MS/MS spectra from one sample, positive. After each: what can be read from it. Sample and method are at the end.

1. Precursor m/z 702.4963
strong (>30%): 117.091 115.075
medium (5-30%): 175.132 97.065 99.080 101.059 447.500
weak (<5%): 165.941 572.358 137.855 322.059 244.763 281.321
Low-mass fragments fit 117.091 C6H13O2+, 99.080 C6H11O+, 97.065 C6H9O+. RT 10.6 min.

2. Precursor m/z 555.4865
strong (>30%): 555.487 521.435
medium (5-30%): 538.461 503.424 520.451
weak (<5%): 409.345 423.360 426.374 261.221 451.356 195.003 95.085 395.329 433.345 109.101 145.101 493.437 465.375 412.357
Precursor loses NH3 to 538.461, H2O + NH3 to 520.451. Candidate ion formulas, none certain: C36H63N2O2+ 0.75. The first would be C36H62N2O2 as [M+H]+. Under C36H63N2O2+: fragment formulas: 538.461 C36H60NO2+, 520.451 C36H58NO+, 426.374 C29H48NO+, 423.360 C30H47O+, 409.345 C29H45O+, 395.329 C28H43O+, 261.221 C18H29O+, 95.085 C7H11+. RT 11.1 min.

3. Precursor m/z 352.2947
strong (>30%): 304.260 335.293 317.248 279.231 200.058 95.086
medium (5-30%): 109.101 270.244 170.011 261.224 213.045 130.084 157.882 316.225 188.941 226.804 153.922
Ion formula probably C20H38N3O2+. This scan alone may not settle the call. RT 11.1 min.

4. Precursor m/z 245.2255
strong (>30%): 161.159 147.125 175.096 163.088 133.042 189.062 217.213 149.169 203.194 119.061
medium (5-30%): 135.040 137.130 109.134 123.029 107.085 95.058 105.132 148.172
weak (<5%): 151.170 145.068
Composition C18H29+; not identified further. This scan alone may not settle the call. Much of the strong signal is not assigned to this ion. RT 11.1 min.

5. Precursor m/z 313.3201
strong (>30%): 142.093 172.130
Composition C19H41N2O+; not identified further. This scan alone may not settle the call. Much of the strong signal is not assigned to this ion. RT 11.2 min.

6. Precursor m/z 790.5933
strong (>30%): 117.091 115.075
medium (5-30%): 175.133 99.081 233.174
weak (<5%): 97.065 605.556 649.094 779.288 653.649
Low-mass fragments fit 117.091 C6H13O2+, 115.075 C6H11O2+, 99.081 C6H11O+. RT 11.2 min.

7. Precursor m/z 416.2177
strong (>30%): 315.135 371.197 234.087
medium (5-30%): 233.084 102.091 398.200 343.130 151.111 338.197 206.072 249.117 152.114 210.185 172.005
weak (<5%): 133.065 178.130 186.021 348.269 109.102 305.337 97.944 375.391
Precursor loses CH3NO to 371.197. Low-mass fragments fit 102.091 C5H12NO+. RT 11.2 min.

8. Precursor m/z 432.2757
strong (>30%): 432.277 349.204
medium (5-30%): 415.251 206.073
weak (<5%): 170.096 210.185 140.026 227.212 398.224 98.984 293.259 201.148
Precursor loses NH3 to 415.251. Low-mass fragments fit 170.096 C12H12N+. Candidate ion formulas, none certain: C25H39ClN3O+ 0.46. RT 11.3 min.

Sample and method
Organism: Mus musculus
MS platform: LTQ Orbitrap Velos
Preparation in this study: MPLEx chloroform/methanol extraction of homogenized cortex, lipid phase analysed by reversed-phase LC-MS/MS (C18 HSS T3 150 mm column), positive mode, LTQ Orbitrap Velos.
This injection: material: brain cortex; time: 6 days; method: LC-MS/MS lipidomics, positive mode, C18 150 mm; extract: MPLEx chloroform/methanol, lipid phase; strain: C57BL/6J; treatment: West Nile virus E218A mutant
Dataset: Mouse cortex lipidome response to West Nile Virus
